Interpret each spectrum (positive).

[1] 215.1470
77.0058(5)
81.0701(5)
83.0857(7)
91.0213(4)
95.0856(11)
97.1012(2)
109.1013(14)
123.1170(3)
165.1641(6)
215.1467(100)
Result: Small ions: 165.1641 C12H21+, 123.1170 C9H15+, 109.1013 C8H13+, 97.1012 C7H13+, 95.0856 C7H11+, 83.0857 C6H11+, 81.0701 C6H9+. Retention 473 s.

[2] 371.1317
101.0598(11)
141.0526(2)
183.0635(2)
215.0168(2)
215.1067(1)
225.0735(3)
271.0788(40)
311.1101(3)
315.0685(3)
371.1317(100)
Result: Small ions: 101.0598 C5H9O2+. Retention 415 s.

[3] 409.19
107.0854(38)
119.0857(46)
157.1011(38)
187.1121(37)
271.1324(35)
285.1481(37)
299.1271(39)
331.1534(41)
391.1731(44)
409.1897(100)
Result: Likely calcium adduct ion: CaC17H36NO5Cl+. Confidence 0.63. Retention 419 s.

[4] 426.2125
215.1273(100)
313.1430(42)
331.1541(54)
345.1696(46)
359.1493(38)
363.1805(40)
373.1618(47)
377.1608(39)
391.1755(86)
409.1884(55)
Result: Unknown. Retention 421 s.

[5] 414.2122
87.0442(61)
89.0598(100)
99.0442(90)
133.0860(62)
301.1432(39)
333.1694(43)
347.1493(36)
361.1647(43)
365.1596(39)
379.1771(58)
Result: Small ions: 133.0860 C6H13O3+, 99.0442 C5H7O2+, 89.0598 C4H9O2+, 87.0442 C4H7O2+. Retention 402 s.

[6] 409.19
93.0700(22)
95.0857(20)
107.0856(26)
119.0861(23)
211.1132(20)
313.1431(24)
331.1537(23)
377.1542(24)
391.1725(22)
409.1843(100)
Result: Likely calcium adduct ion: CaC17H36NO5Cl+. This scan alone may not settle the call. Confidence 0.79. Retention 443 s.

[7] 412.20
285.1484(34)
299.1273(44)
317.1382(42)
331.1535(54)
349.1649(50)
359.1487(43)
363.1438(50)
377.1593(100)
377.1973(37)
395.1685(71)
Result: No annotation. Retention 404 s.

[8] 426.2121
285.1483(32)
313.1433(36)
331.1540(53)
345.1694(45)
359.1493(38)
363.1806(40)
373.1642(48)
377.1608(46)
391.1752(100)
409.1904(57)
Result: Not annotated. Retention 407 s.

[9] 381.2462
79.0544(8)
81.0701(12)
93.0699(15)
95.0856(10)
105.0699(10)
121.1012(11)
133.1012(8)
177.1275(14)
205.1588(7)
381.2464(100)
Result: Small ions: 133.1012 C10H13+, 121.1012 C9H13+, 105.0699 C8H9+, 95.0856 C7H11+, 93.0699 C7H9+, 81.0701 C6H9+, 79.0544 C6H7+. Retention 492 s.

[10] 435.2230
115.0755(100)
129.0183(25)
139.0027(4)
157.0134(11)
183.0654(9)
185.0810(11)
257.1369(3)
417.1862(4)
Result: Small ions: 157.0134 C6H5O5+, 115.0755 C6H11O2+. Retention 479 s.

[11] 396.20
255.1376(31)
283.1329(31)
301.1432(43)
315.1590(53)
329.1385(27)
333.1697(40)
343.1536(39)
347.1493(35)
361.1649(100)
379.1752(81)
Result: Unknown. Retention 410 s.

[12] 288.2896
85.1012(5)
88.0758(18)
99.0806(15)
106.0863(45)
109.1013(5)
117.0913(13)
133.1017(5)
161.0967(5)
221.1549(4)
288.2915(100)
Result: Small ions: 117.0913 C6H13O2+, 106.0863 C4H12NO2+, 88.0758 C4H10NO+, 85.1012 C6H13+. Retention 531 s.

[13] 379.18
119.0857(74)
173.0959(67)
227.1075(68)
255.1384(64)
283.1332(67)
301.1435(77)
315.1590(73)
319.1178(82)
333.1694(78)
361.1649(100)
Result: Likely calcium adduct ion: CaC16H34NO4Cl+. Confidence 0.55. Retention 432 s.

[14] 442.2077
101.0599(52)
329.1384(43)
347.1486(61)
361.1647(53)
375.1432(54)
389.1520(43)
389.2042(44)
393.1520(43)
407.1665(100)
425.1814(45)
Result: Small ions: 101.0599 C5H9O2+. Retention 402 s.

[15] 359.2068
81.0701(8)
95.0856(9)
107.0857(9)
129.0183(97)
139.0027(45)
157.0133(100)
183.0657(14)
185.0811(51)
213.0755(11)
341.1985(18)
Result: Small ions: 107.0857 C8H11+, 95.0856 C7H11+, 81.0701 C6H9+. Retention 568 s.

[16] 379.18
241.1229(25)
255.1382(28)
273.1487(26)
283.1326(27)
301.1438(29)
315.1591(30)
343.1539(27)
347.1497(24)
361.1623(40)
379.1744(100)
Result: Likely calcium adduct ion: CaC16H34NO4Cl+. Confidence 0.55. Retention 424 s.

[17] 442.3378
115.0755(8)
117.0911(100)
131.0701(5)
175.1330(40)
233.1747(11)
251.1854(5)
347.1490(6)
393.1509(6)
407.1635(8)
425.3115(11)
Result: Small ions: 117.0911 C6H13O2+, 115.0755 C6H11O2+. Retention 420 s.

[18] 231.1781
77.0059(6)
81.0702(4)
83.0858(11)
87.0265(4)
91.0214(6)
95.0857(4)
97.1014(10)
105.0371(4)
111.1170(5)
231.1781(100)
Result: Small ions: 111.1170 C8H15+, 97.1014 C7H13+, 83.0858 C6H11+. Retention 590 s.

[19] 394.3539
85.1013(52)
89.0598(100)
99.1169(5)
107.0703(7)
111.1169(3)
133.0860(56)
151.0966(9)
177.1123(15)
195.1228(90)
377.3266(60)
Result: Small ions: 133.0860 C6H13O3+, 107.0703 C4H11O3+, 89.0598 C4H9O2+, 85.1013 C6H13+. Retention 651 s.

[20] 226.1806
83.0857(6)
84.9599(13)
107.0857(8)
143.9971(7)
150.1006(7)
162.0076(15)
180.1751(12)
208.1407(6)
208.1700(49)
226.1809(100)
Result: Small ions: 107.0857 C8H11+, 83.0857 C6H11+. Retention 448 s.

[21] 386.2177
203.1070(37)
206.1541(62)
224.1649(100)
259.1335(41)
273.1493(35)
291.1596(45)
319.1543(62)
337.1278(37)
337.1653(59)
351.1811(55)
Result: Unassigned. Retention 474 s.

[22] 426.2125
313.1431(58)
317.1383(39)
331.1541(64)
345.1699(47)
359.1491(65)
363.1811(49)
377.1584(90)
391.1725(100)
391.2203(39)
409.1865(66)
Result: No confident match or formula. Retention 455 s.

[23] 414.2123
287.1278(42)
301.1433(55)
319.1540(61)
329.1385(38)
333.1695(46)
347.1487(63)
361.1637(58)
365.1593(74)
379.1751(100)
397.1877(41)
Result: No annotation. Retention 425 s.

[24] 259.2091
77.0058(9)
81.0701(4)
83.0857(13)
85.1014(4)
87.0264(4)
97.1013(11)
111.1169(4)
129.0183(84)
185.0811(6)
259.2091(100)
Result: Small ions: 111.1169 C8H15+, 97.1013 C7H13+, 83.0857 C6H11+. Retention 630 s.

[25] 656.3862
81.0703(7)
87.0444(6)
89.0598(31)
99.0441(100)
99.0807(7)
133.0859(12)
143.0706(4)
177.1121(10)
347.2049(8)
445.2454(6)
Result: Small ions: 133.0859 C6H13O3+, 99.0807 C6H11O+, 99.0441 C5H7O2+, 89.0598 C4H9O2+, 87.0444 C4H7O2+, 81.0703 C6H9+. Retention 500 s.

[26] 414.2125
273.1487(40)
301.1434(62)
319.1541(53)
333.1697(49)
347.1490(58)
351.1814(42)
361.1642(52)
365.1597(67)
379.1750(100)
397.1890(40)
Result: No confident match or formula. Retention 433 s.

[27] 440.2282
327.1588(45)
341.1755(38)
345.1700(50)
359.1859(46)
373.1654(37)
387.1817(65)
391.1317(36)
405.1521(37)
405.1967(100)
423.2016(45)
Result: No annotation. Retention 412 s.

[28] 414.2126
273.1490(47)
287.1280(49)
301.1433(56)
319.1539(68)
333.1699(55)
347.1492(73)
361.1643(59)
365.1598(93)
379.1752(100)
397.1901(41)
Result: No confident match or formula. Retention 439 s.

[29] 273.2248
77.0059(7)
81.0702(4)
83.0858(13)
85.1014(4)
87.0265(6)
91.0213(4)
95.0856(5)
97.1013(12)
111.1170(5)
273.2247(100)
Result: Small ions: 111.1170 C8H15+, 97.1013 C7H13+, 85.1014 C6H13+, 83.0858 C6H11+. Retention 649 s.

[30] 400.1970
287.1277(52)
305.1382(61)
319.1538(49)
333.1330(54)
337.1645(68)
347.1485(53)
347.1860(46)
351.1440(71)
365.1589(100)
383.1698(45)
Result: Not annotated. Retention 407 s.

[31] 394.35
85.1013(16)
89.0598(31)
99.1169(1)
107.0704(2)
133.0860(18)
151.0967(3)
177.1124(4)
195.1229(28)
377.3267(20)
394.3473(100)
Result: Small ions: 151.0967 C6H15O4+, 133.0860 C6H13O3+, 107.0704 C4H11O3+, 89.0598 C4H9O2+, 85.1013 C6H13+. Retention 650 s.

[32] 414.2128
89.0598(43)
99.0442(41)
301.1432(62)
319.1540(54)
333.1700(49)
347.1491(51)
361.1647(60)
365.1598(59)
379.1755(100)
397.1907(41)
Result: Small ions: 99.0442 C5H7O2+, 89.0598 C4H9O2+. Retention 407 s.

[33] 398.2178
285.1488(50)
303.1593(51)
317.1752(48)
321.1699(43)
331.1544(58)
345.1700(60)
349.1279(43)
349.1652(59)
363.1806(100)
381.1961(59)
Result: Unknown. Retention 436 s.

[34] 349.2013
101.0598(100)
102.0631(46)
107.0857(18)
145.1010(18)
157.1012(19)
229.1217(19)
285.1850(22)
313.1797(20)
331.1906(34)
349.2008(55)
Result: Small ions: 157.1012 C12H13+, 145.1010 C11H13+, 107.0857 C8H11+, 101.0598 C5H9O2+. Retention 494 s.

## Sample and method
Source given for the study: environmental samples
MS platform: Q Exactive
Extract: solid-phase extraction (PPL)
Material: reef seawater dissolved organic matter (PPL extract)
Setting: coral reef, Moorea
Data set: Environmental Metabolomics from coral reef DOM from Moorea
